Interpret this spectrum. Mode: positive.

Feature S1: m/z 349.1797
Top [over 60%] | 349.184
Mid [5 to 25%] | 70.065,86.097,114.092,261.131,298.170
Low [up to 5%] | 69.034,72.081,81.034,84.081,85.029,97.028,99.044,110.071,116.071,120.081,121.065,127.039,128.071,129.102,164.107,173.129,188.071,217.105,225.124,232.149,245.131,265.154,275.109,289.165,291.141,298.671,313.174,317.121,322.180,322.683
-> Small ions: 164.107 C10H14NO+, 128.071 C6H10NO2+, 127.039 C6H7O3+, 121.065 C8H9O+, 120.081 C8H10N+, 116.071 C5H10NO2+, 114.092 C6H12NO+, 110.071 C5H8N3+, 99.044 C5H7O2+, 97.028 C5H5O2+, 86.097 C5H12N+, 85.029 C4H5O2+, 84.081 C5H10N+, 81.034 C5H5O+, 72.081 C4H10N+, 70.065 C4H8N+, 69.034 C4H5O+. Possible markers: 110.071 (histidine immonium), 86.097 (leucine or isoleucine immonium), 84.081 (lysine or pipecolate immonium). No confident formula. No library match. Observed at 113 s.

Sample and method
Source: Homo sapiens
Instrument: Q Exactive
Study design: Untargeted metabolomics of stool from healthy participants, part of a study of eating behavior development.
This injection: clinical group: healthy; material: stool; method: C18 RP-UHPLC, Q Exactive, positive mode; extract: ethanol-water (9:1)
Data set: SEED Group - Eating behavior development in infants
Tags: Metabolomics
